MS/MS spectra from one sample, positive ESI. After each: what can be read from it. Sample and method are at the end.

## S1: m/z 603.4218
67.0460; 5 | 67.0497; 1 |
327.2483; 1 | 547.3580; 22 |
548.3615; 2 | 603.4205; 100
Neutral losses: C4H8 to 547.3580. Ranked ion formulas (unconfirmed): C34H60NaO7+ (score 0.11, explains 54%). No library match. Retention time: 11.8 min.

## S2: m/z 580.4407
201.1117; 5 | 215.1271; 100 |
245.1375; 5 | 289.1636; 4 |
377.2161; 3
Ranked ion formulas (unconfirmed): C30H62NO9+ (score 0.87, explains 71%). Under C30H62NO9+: assigned ions: 245.1375 C12H21O5+, 215.1271 C11H19O4+, 201.1117 C10H17O4+. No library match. Retention time: 10.9 min.

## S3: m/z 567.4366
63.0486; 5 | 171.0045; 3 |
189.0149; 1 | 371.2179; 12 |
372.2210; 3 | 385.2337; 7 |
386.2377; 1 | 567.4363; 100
[M+Na]+ of C35H60O4; a weak lead is 2-O-tetradecyl 1-O-tridecyl benzene-1,2-dicarboxylate, CCCCCCCCCCCCCCOC(=O)c1ccccc1C(=O)OCCCCCCCCCCCCC or something close to it. Class: Benzene and substituted derivatives. Estimated probability 0.52. Retention time: 13.8 min.
Peak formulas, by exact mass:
- 567.4363 C35H60NaO4+ precursor
- 385.2337 C22H34NaO4+
- 371.2179 C21H32NaO4+
- 189.0149 C8H6NaO4+
Structure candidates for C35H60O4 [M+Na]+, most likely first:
- 2-O-tetradecyl 1-O-tridecyl benzene-1,2-dicarboxylate, CCCCCCCCCCCCCCOC(=O)c1ccccc1C(=O)OCCCCCCCCCCCCC 0.42
- CC(C)CCCCCCCCCCCOC(=O)c1ccccc1C(=O)OCCCCCCCCCCC(C)C (in silico) 0.04
- CCCCCCCCCCC(CC)COC(=O)c1ccccc1C(=O)OCC(CC)CCCCCCCCC (in silico) 0.04
- something else 0.50

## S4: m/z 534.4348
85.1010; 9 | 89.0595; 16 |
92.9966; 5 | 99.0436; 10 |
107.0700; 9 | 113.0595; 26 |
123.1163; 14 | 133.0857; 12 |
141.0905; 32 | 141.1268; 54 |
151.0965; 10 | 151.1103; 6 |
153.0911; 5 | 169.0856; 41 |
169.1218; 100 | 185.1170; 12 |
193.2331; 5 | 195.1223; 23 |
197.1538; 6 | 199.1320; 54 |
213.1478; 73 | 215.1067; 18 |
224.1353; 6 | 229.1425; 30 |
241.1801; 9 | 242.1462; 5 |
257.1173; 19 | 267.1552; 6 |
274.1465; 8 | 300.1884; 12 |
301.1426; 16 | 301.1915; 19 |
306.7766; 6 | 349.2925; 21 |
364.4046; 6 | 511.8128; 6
Ranked ion formulas (unconfirmed): C29H60NO7+ (score 0.82, explains 74%). If right, neutral C29H56O7, [M+NH4]+. Under C29H60NO7+: fragments: 349.2925 C19H41O5+, 229.1425 C12H21O4+, 213.1478 C12H21O3+, 199.1320 C11H19O3+, 195.1223 C8H19O5+, 185.1170 C10H17O3+, 169.1218 C10H17O2+, 169.0856 C9H13O3+, 153.0911 C9H13O2+, 151.1103 C10H15O+, 151.0965 C6H15O4+, 141.1268 C9H17O+, 141.0905 C8H13O2+, 123.1163 C9H15+, 113.0595 C6H9O2+, 107.0700 C4H11O3+, 99.0436 C5H7O2+, 85.1010 C6H13+. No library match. Retention time: 11.1 min.

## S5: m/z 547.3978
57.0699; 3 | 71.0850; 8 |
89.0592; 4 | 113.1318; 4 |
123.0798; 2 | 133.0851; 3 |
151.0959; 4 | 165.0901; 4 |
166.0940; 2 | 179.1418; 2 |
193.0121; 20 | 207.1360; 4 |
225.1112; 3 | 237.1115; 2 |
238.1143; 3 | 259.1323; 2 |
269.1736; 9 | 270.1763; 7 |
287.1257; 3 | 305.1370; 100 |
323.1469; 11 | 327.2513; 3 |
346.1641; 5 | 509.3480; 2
Likely formula C33H54O6 ([M+H]+, ion C33H55O6+). Estimated probability 0.94. Retention time: 11.0 min.
Peak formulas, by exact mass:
- 323.1469 C17H23O6+
- 305.1370 C17H21O5+
- 269.1736 C15H25O4+
- 193.0121 C9H5O5+
- 165.0901 C10H13O2+
- 151.0959 C6H15O4+
- 113.1318 C8H17+
- 71.0850 C5H11+
Structure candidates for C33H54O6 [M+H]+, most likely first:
- trioctyl benzene-1,2,4-tricarboxylate, CCCCCCCCOC(=O)c1ccc(C(=O)OCCCCCCCC)c(C(=O)OCCCCCCCC)c1 0.18
- Tris(2-ethylhexyl)trimellitate, CCCCC(CC)COC(=O)c1ccc(C(=O)OCC(CC)CCCC)c(C(=O)OCC(CC)CCCC)c1 0.12
- tris(6-methylheptyl) benzene-1,2,4-tricarboxylate, CC(C)CCCCCOC(=O)c1ccc(C(=O)OCCCCCC(C)C)c(C(=O)OCCCCCC(C)C)c1 0.08
- trioctan-2-yl benzene-1,2,4-tricarboxylate, CCCCCCC(C)OC(=O)c1ccc(C(=O)OC(C)CCCCCC)c(C(=O)OC(C)CCCCCC)c1 0.04
- something else 0.58

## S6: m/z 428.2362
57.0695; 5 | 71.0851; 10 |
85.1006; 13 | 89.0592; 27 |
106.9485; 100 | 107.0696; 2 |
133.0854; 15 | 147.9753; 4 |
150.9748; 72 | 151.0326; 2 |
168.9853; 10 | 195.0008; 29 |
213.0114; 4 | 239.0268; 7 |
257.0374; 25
Small ions: 133.0854 C6H13O3+, 89.0592 C4H9O2+, 85.1006 C6H13+, 71.0851 C5H11+, 57.0695 C4H9+. No formula scored well. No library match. Retention time: 10.8 min.

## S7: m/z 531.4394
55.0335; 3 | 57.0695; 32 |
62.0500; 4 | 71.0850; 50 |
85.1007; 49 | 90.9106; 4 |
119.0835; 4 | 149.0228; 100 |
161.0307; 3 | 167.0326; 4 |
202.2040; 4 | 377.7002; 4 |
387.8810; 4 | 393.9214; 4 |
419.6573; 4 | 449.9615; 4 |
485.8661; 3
Ion formula probably C34H59O4+. Estimated probability 0.81. Retention time: 13.5 min.
Peak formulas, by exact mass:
- 167.0326 C8H7O4+
- 149.0228 C8H5O3+
- 85.1007 C6H13+
- 71.0850 C5H11+
- 57.0695 C4H9+

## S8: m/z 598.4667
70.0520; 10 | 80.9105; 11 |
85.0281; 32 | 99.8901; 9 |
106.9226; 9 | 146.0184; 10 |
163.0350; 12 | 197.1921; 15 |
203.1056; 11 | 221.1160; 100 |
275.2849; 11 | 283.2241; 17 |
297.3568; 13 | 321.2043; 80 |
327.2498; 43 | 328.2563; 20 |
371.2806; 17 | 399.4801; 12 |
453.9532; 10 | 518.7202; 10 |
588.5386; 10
Likely formula C34H60O7 ([M+NH4]+, ion C34H64NO7+). A better scan would help confirm this. Estimated probability 0.70. Retention time: 11.5 min.
Peak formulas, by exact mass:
- 321.2043 C19H29O4+
- 221.1160 C13H17O3+
- 203.1056 C13H15O2+
- 85.0281 C4H5O2+

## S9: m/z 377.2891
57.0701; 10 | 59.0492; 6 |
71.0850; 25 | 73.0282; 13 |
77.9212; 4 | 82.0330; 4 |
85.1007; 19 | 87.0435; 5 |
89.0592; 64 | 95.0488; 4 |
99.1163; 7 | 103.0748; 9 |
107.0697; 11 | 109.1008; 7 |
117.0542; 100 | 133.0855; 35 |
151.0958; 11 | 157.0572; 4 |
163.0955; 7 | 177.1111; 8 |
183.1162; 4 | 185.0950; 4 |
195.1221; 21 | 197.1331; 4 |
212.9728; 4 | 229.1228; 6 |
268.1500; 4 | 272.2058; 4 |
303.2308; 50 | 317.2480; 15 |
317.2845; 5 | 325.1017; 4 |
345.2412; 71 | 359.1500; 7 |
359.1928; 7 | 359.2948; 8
Likely formula C20H40O6 ([M+H]+, ion C20H41O6+). Estimated probability 0.90. Retention time: 10.4 min.
Peak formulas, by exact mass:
- 195.1221 C8H19O5+
- 183.1162 C14H15+
- 177.1111 C8H17O4+
- 163.0955 C7H15O4+
- 151.0958 C6H15O4+
- 133.0855 C6H13O3+
- 117.0542 C5H9O3+
- 109.1008 C8H13+
- 107.0697 C4H11O3+
- 103.0748 C5H11O2+
- 99.1163 C7H15+
- 95.0488 C6H7O+
- 89.0592 C4H9O2+
- 87.0435 C4H7O2+
- 85.1007 C6H13+
- 73.0282 C3H5O2+
- 71.0850 C5H11+
- 59.0492 C3H7O+
- 57.0701 C4H9+

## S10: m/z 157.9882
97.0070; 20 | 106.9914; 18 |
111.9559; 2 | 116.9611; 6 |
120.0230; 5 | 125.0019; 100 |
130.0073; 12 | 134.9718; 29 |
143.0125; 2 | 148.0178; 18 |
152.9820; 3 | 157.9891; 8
Likely calcium adduct ion: CaC5H5NONa+. Estimated probability 0.66. Retention time: 14.0 min.

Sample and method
Source given for the study: environmental samples
MS platform: Q Exactive
Setting: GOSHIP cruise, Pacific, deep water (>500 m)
Material: deep seawater dissolved organic matter
Project: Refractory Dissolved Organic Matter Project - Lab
